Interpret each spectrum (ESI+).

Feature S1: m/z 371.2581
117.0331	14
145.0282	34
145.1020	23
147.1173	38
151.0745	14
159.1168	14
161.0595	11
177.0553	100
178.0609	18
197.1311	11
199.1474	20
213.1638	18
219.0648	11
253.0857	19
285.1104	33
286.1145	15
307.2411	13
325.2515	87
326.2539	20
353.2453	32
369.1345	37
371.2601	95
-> Neutral losses: CH2O2 to 325.2515, CH2O2 + H2O to 307.2411. Small ions: 159.1168 C12H15+. No formula scored well. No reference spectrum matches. RT = 307 s

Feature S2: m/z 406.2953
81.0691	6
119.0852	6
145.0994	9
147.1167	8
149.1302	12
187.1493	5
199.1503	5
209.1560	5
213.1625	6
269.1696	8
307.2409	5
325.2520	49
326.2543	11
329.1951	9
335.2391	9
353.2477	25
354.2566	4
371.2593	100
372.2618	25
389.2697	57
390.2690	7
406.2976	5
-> Composition C24H40NO4+; not identified further. This scan alone may not settle the call. RT = 307 s

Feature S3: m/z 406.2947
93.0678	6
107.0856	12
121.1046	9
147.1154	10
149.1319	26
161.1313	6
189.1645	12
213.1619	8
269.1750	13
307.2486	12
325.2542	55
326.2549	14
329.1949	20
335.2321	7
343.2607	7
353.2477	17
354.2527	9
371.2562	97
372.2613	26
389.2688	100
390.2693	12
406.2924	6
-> Ion C24H40NO4+, likely [M+NH4]+ of C24H36O4; structure open. Likely class: Steroids and steroid derivatives. This scan alone may not settle the call. RT = 308 s.
Ranked candidates for C24H36O4 [M+NH4]+: 3,12-Diketocholanic acid, CC(CCC(=O)O)C1CCC2C3CCC4CC(=O)CCC4(C)C3CC(=O)C12C 23%; 3,7-Diketocholanic acid, CC(CCC(=O)O)C1CCC2C3C(=O)CC4CC(=O)CCC4(C)C3CCC12C 6%; 7alpha-hydroxy-3-oxochol-4-en-24-oate, CC(CCC(=O)O)C1CCC2C3C(O)CC4=CC(=O)CCC4(C)C3CCC12C 4%; none of these 67%
Annotated peaks: 406.2924 = C24H40NO4+ precursor; 389.2688 = C24H37O4+ loss of NH3; 371.2562 = C24H35O3+ loss of H2O + NH3; 353.2477 = C24H33O2+ loss of 2 H2O + NH3; 269.1750 = C15H25O4+; 161.1313 = C12H17+; 149.1319 = C11H17+; 107.0856 = C8H11+

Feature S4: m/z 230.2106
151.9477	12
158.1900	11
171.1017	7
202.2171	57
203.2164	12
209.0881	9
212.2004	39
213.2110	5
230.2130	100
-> Neutral losses: H2O to 212.2004. Small ions: 158.1900 C10H24N+. No formula scored well. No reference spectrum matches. RT = 308 s

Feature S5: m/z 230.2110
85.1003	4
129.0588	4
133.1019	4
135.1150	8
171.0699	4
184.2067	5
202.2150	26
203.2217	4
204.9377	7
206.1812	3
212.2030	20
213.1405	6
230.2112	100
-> Composition C13H28NO2+; not identified further. This scan alone may not settle the call. RT = 308 s

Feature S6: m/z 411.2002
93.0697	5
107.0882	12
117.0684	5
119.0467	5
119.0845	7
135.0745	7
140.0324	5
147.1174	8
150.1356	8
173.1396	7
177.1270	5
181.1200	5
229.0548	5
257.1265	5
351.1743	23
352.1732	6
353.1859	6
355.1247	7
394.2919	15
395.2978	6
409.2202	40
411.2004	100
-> Tentative composition C19H32NaO8+. This scan alone may not settle the call. RT = 308 s

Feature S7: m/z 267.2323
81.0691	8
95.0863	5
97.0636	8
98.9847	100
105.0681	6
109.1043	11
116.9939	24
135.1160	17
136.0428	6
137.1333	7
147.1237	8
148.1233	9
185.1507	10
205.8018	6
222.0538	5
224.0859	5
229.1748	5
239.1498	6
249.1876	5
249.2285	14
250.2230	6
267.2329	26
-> Composition C17H31O2+; not identified further. This scan alone may not settle the call. Some main peaks are unassigned, so the spectrum may be mixed. RT = 310 s

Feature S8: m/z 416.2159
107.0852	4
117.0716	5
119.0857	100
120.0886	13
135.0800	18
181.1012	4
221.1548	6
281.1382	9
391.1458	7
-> Small ions: 135.0800 C9H11O+, 119.0857 C9H11+. No formula scored well. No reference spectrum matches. RT = 310 s

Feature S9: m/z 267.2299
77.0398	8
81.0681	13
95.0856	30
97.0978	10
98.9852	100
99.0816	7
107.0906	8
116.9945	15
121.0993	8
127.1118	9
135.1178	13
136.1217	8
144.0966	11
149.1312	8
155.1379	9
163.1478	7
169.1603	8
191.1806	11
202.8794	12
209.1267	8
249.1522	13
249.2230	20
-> Small ions: 163.1478 C12H19+. No formula scored well. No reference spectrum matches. RT = 311 s

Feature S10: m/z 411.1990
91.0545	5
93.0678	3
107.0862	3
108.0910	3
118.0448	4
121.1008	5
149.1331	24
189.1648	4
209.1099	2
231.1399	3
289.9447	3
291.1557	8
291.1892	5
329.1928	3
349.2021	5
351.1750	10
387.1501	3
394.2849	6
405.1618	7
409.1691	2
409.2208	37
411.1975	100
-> Tentative composition C19H32NaO8+. RT = 312 s

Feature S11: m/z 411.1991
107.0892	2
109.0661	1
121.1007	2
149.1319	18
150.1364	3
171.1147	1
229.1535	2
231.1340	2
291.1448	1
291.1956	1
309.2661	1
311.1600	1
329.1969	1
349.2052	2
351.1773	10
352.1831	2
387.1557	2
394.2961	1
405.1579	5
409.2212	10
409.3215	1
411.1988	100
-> Tentative composition C19H32NaO8+. This scan alone may not settle the call. RT = 313 s.
Annotated peaks: 411.1988 = C19H32NaO8+ precursor; 351.1773 = C17H28NaO6+ loss of C2H4O2; 291.1956 = C18H27O3+; 149.1319 = C11H17+; 121.1007 = C9H13+

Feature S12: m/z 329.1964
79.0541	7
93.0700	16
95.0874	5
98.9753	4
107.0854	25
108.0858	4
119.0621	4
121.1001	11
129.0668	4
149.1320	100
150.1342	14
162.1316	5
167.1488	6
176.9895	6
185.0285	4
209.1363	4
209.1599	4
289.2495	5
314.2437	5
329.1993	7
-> Ion C17H29O6+, likely [M+H]+ of C17H28O6; structure open. This scan alone may not settle the call. RT = 313 s.
Annotated peaks: 149.1320 = C11H17+; 121.1001 = C9H13+; 107.0854 = C8H11+; 93.0700 = C7H9+; 79.0541 = C6H7+

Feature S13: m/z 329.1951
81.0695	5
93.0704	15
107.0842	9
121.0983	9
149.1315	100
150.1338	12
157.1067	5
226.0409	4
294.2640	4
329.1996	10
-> Ion C17H29O6+, likely [M+H]+ of C17H28O6; structure open. This scan alone may not settle the call. RT = 314 s.
Annotated peaks: 149.1315 = C11H17+; 93.0704 = C7H9+; 81.0695 = C6H9+

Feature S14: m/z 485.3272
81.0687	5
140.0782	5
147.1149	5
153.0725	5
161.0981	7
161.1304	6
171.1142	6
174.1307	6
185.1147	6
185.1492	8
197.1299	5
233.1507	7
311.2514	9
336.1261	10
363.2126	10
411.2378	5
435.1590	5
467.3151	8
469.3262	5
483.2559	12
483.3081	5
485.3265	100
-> Tentative composition C30H45O5+. This scan alone may not settle the call. RT = 314 s

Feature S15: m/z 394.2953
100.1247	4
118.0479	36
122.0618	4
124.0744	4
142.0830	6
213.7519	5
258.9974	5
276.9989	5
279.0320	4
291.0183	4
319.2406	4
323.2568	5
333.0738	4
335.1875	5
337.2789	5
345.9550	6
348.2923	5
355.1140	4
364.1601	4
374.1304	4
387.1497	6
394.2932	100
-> Tentative composition C23H40NO4+. This scan alone may not settle the call. RT = 314 s

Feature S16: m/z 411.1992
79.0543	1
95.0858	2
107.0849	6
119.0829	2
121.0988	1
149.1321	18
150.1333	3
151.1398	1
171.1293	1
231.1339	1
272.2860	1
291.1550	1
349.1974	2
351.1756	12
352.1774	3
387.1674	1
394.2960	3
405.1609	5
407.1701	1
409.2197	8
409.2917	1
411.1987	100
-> Ion C19H32NaO8+, likely [M+Na]+ of C19H32O8; structure open. RT = 314 s

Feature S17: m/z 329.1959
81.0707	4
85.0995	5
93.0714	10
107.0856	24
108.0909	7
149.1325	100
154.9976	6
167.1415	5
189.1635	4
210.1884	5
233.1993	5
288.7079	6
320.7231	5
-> Ion C17H29O6+, likely [M+H]+ of C17H28O6; structure open. This scan alone may not settle the call. RT = 314 s.
Annotated peaks: 189.1635 = C14H21+; 149.1325 = C11H17+; 107.0856 = C8H11+; 81.0707 = C6H9+

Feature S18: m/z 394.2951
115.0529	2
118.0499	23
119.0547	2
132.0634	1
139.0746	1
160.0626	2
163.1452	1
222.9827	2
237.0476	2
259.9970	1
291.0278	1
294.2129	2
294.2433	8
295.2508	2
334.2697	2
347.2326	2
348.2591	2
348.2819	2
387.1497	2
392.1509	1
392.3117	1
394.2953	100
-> Tentative composition C23H40NO4+. RT = 315 s.
Annotated peaks: 394.2953 = C23H40NO4+ precursor; 139.0746 = C8H11O2+; 118.0499 = C4H8NO3+

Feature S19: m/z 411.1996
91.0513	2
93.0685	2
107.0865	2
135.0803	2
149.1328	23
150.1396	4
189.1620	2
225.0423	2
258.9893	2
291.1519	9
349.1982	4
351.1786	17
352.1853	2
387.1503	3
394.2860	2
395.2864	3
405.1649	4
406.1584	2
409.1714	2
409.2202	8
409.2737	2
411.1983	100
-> Tentative composition C19H32NaO8+. This scan alone may not settle the call. RT = 315 s.
Annotated peaks: 411.1983 = C19H32NaO8+ precursor; 351.1786 = C19H27O6+ loss of H5NaO2; 349.1982 = C18H30NaO5+ loss of CH2O3; 149.1328 = C11H17+; 135.0803 = C9H11O+

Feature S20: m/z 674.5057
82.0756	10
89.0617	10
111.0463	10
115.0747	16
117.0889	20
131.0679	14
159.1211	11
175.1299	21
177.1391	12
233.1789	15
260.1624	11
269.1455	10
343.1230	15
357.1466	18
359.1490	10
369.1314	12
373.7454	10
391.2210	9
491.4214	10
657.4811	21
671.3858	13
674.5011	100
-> Tentative composition C33H72NO12+. This scan alone may not settle the call. RT = 315 s

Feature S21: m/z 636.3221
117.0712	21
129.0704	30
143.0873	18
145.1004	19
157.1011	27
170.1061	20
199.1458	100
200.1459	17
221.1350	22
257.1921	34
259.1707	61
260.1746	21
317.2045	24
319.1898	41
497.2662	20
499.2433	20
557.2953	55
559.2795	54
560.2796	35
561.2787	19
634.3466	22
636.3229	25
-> Small ions: 157.1011 C12H13+, 145.1004 C11H13+. No formula scored well. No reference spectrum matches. RT = 315 s

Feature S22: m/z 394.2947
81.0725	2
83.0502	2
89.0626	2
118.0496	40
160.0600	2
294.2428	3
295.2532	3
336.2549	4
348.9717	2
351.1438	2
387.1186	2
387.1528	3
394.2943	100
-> Tentative composition C23H40NO4+. RT = 316 s.
Annotated peaks: 394.2943 = C23H40NO4+ precursor; 294.2428 = C18H32NO2+; 160.0600 = C6H10NO4+; 118.0496 = C4H8NO3+

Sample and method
Sample origin: Homo sapiens
Instrument: maXis
Study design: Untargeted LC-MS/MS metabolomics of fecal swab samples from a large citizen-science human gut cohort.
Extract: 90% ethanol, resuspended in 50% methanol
Clinical group: healthy
Material: feces
Project: AmericanGut3K dataset
Keywords: Fecal
